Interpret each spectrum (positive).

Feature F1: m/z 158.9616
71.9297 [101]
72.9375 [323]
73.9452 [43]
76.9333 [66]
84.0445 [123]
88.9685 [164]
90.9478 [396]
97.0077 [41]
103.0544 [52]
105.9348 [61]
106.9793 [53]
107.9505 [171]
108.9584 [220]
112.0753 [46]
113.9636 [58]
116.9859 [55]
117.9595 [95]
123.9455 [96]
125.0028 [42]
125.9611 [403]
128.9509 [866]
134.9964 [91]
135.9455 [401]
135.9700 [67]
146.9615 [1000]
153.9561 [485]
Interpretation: Likely inorganic or metal-containing ion. (p = 0.80). RT = 453 s

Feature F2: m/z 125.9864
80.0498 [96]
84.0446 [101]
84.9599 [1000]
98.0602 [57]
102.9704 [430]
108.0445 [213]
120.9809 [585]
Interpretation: Likely calcium adduct ion: CaC3H4NO2+. (p = 0.65). RT = 456 s

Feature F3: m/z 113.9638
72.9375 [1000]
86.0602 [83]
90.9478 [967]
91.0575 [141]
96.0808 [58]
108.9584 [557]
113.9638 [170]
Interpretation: Likely iron adduct ion: FeC2H4NO+. (p = 0.97). RT = 460 s

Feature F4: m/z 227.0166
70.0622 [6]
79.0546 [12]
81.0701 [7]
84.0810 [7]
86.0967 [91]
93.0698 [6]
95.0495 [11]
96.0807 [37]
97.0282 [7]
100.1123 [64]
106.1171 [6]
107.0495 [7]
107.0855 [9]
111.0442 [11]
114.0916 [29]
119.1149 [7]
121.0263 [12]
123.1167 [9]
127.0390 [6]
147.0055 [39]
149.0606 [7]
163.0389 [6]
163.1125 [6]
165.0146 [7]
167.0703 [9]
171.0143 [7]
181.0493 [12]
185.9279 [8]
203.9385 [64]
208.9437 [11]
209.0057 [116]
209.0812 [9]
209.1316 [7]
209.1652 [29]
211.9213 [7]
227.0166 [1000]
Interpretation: Losses from the precursor: H2O to 209.0057. RT = 464 s

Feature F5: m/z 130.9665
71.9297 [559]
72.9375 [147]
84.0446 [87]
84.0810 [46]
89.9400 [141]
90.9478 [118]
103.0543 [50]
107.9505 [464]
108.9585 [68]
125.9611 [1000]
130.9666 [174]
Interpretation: Likely inorganic or metal-containing ion. (p = 0.80). RT = 470 s

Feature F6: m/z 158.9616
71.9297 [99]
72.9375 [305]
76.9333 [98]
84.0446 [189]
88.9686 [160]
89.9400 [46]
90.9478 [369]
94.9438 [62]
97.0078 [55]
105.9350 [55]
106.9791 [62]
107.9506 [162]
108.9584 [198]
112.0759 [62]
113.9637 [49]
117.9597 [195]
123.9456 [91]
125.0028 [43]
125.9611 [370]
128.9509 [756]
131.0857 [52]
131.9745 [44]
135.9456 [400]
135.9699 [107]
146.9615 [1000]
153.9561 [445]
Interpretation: Likely inorganic or metal-containing ion. (p = 0.80). RT = 472 s

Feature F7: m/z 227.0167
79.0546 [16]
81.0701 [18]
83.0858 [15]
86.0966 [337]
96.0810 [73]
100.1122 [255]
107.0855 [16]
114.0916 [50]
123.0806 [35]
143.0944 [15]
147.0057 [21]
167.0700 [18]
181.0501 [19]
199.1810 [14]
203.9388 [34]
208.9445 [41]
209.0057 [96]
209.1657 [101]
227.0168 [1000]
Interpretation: Tentative composition C8H4N4NaO3+. Another ion of the same compound would help confirm this. RT = 473 s

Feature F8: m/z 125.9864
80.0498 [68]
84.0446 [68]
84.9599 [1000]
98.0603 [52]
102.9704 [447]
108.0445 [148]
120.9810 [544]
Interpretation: Likely calcium adduct ion: CaC3H4NO2+. (p = 0.65). RT = 477 s

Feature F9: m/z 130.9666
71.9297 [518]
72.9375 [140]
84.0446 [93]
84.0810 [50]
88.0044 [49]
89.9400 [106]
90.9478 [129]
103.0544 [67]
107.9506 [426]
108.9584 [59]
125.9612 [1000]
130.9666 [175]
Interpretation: Likely inorganic or metal-containing ion. (p = 0.80). RT = 479 s

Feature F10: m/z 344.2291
70.0656 [412]
81.0703 [106] C6H9+
84.0811 [42]
86.0966 [567]
89.0598 [1000] C4H9O2+
102.0915 [99]
123.1173 [87] C9H15+
133.0861 [721] C6H13O3+
145.0499 [74] C6H9O4+
171.1130 [78]
177.1124 [178] C8H17O4+
199.1809 [243]
202.1084 [134]
227.1760 [79]
243.1700 [175]
327.2014 [406] C14H31O8+
Interpretation: Ion formula C14H34NO8+; adduct and structure open. Likely class: Organooxygen compounds. (p = 1.00). RT = 481 s

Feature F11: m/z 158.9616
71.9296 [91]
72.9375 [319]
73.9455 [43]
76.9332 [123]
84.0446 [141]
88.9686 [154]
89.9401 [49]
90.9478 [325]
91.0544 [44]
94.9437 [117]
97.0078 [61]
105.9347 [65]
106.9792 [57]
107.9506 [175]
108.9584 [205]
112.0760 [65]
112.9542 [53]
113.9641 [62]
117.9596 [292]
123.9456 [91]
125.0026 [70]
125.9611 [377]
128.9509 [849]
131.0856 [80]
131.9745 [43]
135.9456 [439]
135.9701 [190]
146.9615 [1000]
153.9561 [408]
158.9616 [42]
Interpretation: Likely inorganic or metal-containing ion. (p = 0.80). RT = 482 s

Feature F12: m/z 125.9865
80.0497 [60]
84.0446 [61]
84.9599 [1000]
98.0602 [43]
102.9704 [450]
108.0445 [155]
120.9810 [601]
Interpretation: Likely calcium adduct ion: CaC3H4NO2+. (p = 0.65). RT = 486 s

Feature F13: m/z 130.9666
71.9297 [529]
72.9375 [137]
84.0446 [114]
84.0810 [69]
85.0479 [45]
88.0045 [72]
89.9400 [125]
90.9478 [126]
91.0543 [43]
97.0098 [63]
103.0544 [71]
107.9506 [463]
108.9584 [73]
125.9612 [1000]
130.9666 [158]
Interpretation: Likely inorganic or metal-containing ion. (p = 0.80). RT = 489 s

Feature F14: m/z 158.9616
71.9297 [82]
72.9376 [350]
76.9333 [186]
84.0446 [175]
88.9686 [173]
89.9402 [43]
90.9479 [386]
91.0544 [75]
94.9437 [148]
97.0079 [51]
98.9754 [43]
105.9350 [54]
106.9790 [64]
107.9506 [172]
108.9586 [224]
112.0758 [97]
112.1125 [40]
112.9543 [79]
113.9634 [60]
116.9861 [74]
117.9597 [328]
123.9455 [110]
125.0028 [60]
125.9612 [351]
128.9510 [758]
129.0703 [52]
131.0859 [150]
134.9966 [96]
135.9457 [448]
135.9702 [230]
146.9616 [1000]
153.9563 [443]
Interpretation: Likely inorganic or metal-containing ion. (p = 0.80). RT = 491 s

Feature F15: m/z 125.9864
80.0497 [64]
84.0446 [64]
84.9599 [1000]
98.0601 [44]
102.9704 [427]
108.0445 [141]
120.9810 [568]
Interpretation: Likely calcium adduct ion: CaC3H4NO2+. (p = 0.65). RT = 501 s

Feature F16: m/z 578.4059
70.0656 [20] C4H8N+
81.0702 [21] C6H9+
85.0286 [70] C4H5O2+
86.0965 [29] C5H12N+
91.0387 [16] C3H7O3+
91.9105 [12]
95.0859 [14] C7H11+
97.0285 [18] C5H5O2+
98.1101 [12]
99.0445 [12] C5H7O2+
101.9725 [12]
103.0541 [13] C8H7+
105.0703 [22] C8H9+
109.1014 [14] C8H13+
114.0913 [31] C6H12NO+
124.1124 [24] C8H14N+
126.1279 [26] C8H16N+
133.1019 [19] C10H13+
145.1014 [26] C11H13+
147.1166 [55] C11H15+
159.1171 [60] C12H15+
161.1331 [125] C12H17+
173.1325 [24] C13H17+
255.2111 [147] C19H27+
299.0558 [28]
300.0584 [17]
342.1437 [14]
343.2462 [13]
347.0621 [13]
381.4468 [14]
414.0894 [26]
560.3989 [100]
578.4066 [1000] precursor
Interpretation: Tentatively CC1CCC2(NC1)OC1CC3C4CCC5CC(OC6OC(CO)C(O)C(O)C6O)CCC5(C)C4CCC3(C)C1C2C or a related isomer (C33H55NO7, [M+H]+). Likely class: Steroids and steroid derivatives. (p = 0.67). RT = 503 s.
Candidates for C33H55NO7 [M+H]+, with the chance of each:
67% CC1CCC2(NC1)OC1CC3C4CCC5CC(OC6OC(CO)C(O)C(O)C6O)CCC5(C)C4CCC3(C)C1C2C
7% Capsicastrine, CC1CCC(C(C)C2C(O)CC3C4CC=C5CC(OC6OC(CO)C(O)C(O)C6O)CCC5(C)C4CCC32C)NC1
26% other

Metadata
Sample origin: Solanum lycopersicum
Acquired on: Q Exactive
Preparation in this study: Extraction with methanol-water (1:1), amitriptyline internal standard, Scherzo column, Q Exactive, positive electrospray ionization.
Sample: method: Scherzo column, positive ESI, Q Exactive; material: Surface; extract: moist swab (50% ethanol)
Dataset: Tomato Endophyte Positive Mode
Keywords: Tomato, Endophyte
